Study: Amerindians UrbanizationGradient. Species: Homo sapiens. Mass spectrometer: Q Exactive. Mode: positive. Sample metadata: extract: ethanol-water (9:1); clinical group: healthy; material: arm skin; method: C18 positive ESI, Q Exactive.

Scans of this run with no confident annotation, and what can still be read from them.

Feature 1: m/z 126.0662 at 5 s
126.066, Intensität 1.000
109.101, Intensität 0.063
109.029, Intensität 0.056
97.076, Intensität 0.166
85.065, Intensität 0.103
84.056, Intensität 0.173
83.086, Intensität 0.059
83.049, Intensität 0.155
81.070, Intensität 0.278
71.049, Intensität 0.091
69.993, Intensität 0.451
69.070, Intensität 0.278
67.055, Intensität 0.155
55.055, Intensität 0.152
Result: Ion formula C5H8N3O+; adduct and structure open. A better scan would help confirm this.

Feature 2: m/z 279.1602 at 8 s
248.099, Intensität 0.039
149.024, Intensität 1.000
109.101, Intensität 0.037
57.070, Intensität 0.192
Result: Tentative composition C16H23O4+. Class: Benzene and substituted derivatives. (p = 0.54).
Annotated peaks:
149.024: C8H5O3+
57.070: C4H9+
Structure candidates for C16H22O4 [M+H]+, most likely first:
Dibutyl phthalate, CCCCOC(=O)c1ccccc1C(=O)OCCCC 0.30
other 0.70

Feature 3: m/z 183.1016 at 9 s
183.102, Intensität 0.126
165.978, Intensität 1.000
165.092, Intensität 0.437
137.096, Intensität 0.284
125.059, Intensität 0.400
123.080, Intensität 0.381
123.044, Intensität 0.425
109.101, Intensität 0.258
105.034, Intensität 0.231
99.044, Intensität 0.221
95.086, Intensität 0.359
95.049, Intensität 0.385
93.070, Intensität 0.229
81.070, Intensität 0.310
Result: Likely formula C10H14O3 ([M+H]+, ion C10H15O3+). (p = 0.87).
Annotated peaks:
183.102: C10H15O3+ precursor
165.092: C10H13O2+
137.096: C9H13O+
125.059: C7H9O2+
123.044: C7H7O2+
109.101: C8H13+
105.034: C7H5O+
99.044: C5H7O2+
95.086: C7H11+
95.049: C6H7O+
93.070: C7H9+
81.070: C6H9+

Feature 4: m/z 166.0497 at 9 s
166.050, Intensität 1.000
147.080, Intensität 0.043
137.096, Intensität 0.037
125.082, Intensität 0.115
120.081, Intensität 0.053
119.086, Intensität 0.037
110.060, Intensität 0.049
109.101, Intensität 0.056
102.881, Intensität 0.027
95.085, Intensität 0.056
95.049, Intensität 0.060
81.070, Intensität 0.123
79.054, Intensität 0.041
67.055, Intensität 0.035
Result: Tentative composition C8H8NO3+. A better scan would help confirm this.

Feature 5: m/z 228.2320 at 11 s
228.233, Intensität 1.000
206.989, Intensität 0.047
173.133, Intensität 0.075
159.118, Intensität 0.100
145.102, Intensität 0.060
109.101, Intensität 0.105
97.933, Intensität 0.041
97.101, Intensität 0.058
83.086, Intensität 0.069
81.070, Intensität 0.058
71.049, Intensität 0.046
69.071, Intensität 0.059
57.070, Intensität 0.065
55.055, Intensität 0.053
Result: Tentative composition C14H30NO+. (p = 0.81).
Annotated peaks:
228.233: C14H30NO+ precursor
109.101: C8H13+
97.101: C7H13+
83.086: C6H11+
81.070: C6H9+
71.049: C4H7O+
69.071: C5H9+
57.070: C4H9+
55.055: C4H7+

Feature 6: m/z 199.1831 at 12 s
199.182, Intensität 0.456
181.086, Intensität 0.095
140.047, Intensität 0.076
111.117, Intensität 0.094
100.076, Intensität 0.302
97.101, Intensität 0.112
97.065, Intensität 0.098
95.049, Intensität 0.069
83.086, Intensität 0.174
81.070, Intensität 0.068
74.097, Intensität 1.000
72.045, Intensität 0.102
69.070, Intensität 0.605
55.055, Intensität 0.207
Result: Small ions: 55.055 C4H7+. Formula: undetermined. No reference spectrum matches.

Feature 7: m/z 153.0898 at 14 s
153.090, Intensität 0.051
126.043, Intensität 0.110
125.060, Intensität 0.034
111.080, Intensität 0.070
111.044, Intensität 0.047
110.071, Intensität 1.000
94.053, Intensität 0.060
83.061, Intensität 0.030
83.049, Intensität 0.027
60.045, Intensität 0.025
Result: Likely formula C9H12O2 ([M+H]+, ion C9H13O2+).

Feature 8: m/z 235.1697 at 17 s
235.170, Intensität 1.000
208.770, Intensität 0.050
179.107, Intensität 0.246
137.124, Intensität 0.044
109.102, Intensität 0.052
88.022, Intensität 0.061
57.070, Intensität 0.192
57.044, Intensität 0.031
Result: [M+H]+ of C15H22O2; probably 3,5-Ditert-butyl-4-hydroxybenzaldehyde, CC(C)(C)c1cc(C=O)cc(C(C)(C)C)c1O or a near isomer. (p = 0.79).
Annotated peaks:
235.170: C15H23O2+ precursor
179.107: C11H15O2+
109.102: C8H13+
57.070: C4H9+
Structure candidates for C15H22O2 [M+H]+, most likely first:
3,5-Ditert-butyl-4-hydroxybenzaldehyde, CC(C)(C)c1cc(C=O)cc(C(C)(C)C)c1O 0.48
3,5-Di-tert-butylsalicylaldehyde, CC(C)(C)c1cc(C=O)c(O)c(C(C)(C)C)c1 0.09
other 0.43

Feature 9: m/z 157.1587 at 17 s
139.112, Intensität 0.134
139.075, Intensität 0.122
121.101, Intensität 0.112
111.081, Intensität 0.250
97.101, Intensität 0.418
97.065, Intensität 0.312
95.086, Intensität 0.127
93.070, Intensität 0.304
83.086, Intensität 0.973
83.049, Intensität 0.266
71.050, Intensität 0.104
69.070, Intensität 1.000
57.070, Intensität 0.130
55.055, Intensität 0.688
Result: Likely formula C10H20O ([M+H]+, ion C10H21O+). (p = 1.00).
Annotated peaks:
97.101: C7H13+
95.086: C7H11+
83.086: C6H11+
71.050: C4H7O+
69.070: C5H9+
57.070: C4H9+
55.055: C4H7+

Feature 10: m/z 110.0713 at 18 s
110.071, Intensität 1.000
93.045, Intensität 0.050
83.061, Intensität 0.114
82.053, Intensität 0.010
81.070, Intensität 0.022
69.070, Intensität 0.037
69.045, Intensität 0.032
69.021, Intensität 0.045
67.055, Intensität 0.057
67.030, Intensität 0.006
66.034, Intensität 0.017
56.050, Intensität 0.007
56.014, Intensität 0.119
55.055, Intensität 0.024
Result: Likely formula C5H7N3 ([M+H]+, ion C5H8N3+).

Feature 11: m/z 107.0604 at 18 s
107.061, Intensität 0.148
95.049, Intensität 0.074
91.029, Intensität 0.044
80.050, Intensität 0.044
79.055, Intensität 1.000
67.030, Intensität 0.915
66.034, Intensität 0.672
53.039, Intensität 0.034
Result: Ion formula C6H7N2+; adduct and structure open. (p = 1.00).
Annotated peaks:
107.061: C6H7N2+ precursor
91.029: C5H3N2+
80.050: C5H6N+
67.030: C3H3N2+
66.034: C4H4N+

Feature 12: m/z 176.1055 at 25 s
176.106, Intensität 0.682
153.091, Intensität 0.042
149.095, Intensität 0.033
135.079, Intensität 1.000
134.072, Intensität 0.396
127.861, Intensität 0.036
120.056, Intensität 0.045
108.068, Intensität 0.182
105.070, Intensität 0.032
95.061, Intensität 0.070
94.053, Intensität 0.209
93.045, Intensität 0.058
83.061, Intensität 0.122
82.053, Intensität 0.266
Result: Tentative composition C9H15NNaO+. This ion alone may not settle the call.

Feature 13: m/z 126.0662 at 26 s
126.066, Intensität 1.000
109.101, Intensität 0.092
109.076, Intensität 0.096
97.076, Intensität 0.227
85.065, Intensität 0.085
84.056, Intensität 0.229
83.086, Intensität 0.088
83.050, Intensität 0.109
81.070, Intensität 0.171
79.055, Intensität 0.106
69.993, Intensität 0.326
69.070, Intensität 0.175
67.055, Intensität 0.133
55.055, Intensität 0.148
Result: Ion formula C5H8N3O+; adduct and structure open. A better scan would help confirm this.

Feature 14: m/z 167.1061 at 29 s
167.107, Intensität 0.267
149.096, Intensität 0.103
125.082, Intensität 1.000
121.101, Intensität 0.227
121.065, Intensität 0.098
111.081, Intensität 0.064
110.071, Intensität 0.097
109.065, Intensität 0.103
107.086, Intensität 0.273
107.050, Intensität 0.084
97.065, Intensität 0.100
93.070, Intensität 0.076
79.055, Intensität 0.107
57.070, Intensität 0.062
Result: Ion formula C10H15O2+; adduct and structure open.

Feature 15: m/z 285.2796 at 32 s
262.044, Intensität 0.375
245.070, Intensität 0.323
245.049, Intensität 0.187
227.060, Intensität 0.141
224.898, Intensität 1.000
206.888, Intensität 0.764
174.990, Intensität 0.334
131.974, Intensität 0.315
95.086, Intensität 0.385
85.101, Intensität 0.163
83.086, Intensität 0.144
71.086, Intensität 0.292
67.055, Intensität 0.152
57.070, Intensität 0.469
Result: Tentative composition C18H37O2+. Much of the strong signal is not assigned to this ion.

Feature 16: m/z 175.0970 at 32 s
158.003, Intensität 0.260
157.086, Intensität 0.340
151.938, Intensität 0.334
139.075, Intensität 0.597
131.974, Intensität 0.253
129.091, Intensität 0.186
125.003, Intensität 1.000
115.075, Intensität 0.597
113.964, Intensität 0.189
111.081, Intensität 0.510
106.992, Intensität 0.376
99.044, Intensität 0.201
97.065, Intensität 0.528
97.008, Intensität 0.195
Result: Likely formula C8H14O4 ([M+H]+, ion C8H15O4+). (p = 0.85).
Annotated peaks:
157.086: C8H13O3+
139.075: C8H11O2+
129.091: C7H13O2+
115.075: C6H11O2+
111.081: C7H11O+
99.044: C5H7O2+
97.065: C6H9O+

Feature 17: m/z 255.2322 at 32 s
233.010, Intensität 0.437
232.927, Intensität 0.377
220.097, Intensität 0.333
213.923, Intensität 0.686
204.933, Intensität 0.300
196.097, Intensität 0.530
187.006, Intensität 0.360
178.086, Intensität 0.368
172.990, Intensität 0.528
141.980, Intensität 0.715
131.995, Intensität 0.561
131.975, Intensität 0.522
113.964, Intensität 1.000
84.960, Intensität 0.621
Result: Formula: undetermined. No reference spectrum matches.

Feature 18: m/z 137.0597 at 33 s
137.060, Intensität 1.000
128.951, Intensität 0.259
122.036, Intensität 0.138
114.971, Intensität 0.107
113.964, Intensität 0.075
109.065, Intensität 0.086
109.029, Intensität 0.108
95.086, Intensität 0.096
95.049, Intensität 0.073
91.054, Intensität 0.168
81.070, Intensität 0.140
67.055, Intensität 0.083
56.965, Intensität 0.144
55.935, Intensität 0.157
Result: Tentative composition C8H9O2+.

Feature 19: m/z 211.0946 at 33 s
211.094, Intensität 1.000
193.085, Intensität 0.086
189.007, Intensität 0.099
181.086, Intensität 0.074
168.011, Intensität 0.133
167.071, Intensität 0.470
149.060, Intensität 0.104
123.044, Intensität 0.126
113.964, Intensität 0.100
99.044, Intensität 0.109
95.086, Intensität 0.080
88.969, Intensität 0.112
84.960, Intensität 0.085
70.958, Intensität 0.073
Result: Tentative composition C9H16NaO4+. This spectrum alone may not be enough to confirm it.

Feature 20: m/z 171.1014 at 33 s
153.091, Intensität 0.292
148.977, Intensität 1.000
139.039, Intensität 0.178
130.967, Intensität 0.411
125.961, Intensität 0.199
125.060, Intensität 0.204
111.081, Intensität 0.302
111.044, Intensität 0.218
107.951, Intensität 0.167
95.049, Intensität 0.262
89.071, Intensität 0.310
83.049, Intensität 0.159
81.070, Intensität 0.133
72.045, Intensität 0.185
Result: Likely formula C9H14O3 ([M+H]+, ion C9H15O3+). Much of the strong signal is not assigned to this ion.

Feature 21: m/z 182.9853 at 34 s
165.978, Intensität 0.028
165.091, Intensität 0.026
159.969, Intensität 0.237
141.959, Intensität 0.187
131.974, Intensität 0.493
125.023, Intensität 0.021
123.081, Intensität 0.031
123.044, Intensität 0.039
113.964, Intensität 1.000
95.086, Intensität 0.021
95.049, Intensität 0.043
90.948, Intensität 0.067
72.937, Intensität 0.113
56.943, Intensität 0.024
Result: Likely inorganic or metal-containing ion. (p = 0.80)

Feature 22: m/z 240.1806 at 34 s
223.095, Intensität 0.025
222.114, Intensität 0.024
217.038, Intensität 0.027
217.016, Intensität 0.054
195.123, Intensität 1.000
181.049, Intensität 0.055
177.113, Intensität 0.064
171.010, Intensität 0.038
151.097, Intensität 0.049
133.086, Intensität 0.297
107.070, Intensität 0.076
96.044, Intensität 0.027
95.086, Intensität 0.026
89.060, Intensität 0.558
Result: [M+NH4]+ of C10H22O5, probably 3,6,9,12-Tetraoxatetradecan-1-ol, CCOCCOCCOCCOCCO. Class: Organooxygen compounds. (p = 0.71).
Annotated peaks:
195.123: C8H19O5+
177.113: C8H17O4+
151.097: C6H15O4+ from *OCCOCCOCCO
107.070: C4H11O3+ from *OCCOCCO
89.060: C4H9O2+
Structure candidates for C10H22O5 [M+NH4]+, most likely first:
3,6,9,12-Tetraoxatetradecan-1-ol, CCOCCOCCOCCOCCO 0.71
other 0.29

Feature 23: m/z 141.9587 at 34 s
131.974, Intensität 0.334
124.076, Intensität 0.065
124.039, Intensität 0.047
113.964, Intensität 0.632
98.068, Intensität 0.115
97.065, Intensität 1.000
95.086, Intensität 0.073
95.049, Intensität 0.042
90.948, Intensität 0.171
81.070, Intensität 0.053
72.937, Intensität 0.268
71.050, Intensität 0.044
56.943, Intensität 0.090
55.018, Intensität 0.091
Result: Probably not a sample metabolite as such: iron adduct ion, FeC3H4NO2+. (p = 0.97)

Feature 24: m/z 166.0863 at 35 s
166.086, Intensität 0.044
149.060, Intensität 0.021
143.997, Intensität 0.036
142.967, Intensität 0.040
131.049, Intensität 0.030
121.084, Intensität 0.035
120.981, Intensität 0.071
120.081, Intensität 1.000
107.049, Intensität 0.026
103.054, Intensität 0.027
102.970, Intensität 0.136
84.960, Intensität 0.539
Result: [M+H]+ of C9H11NO2, probably Phenylalanine, NC(Cc1ccccc1)C(=O)O. (p = 0.83).
Annotated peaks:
166.086: C9H12NO2+ precursor
120.081: C8H10N+ phenylalanine immonium
Structure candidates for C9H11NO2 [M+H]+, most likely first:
Phenylalanine, NC(Cc1ccccc1)C(=O)O 0.83
other 0.17

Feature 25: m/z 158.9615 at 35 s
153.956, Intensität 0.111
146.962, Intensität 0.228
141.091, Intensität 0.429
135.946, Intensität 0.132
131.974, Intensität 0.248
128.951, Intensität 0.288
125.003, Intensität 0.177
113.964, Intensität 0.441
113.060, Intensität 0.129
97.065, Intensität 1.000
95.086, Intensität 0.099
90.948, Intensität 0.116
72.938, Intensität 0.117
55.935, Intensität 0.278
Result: Likely inorganic or metal-containing ion. (p = 0.80)

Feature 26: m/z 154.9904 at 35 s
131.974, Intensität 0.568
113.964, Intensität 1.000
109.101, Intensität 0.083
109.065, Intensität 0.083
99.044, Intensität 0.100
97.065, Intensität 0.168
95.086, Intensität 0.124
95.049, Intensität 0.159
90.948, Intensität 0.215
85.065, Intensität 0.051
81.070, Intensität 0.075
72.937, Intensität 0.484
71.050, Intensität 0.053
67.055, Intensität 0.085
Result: Likely inorganic or metal-containing ion. (p = 0.80)

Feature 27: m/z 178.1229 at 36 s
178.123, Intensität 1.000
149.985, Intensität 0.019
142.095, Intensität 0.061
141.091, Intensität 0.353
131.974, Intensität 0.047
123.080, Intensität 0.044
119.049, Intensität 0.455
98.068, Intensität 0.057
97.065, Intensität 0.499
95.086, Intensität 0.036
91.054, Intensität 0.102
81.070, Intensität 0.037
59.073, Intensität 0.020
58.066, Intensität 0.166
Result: [M]+ of C11H16NO; best candidate, uncertain: trimethyl(phenacyl)azanium, C[N+](C)(C)CC(=O)c1ccccc1. (p = 0.69).
Annotated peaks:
178.123: C11H16NO+ precursor
119.049: C8H7O+
97.065: C6H9O+
95.086: C7H11+
91.054: C7H7+
81.070: C6H9+
58.066: C3H8N+
Structure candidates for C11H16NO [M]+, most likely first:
trimethyl(phenacyl)azanium, C[N+](C)(C)CC(=O)c1ccccc1 0.69
other 0.31

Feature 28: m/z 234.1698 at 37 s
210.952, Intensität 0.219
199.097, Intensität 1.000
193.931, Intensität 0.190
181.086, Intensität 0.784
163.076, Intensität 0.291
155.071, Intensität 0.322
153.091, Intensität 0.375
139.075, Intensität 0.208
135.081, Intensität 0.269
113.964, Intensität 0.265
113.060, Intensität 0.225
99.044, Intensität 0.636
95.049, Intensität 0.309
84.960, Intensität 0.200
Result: Tentative composition C11H24NO4+. A better scan would help confirm this. Much of the strong signal is not assigned to this ion.

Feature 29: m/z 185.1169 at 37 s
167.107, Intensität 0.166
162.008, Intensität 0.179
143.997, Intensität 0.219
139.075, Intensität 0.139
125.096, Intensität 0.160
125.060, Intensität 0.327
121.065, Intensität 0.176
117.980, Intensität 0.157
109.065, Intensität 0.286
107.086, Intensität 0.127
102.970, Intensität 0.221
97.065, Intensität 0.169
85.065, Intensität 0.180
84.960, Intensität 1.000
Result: Likely formula C10H16O3 ([M+H]+, ion C10H17O3+). Much of the strong signal is not assigned to this ion.
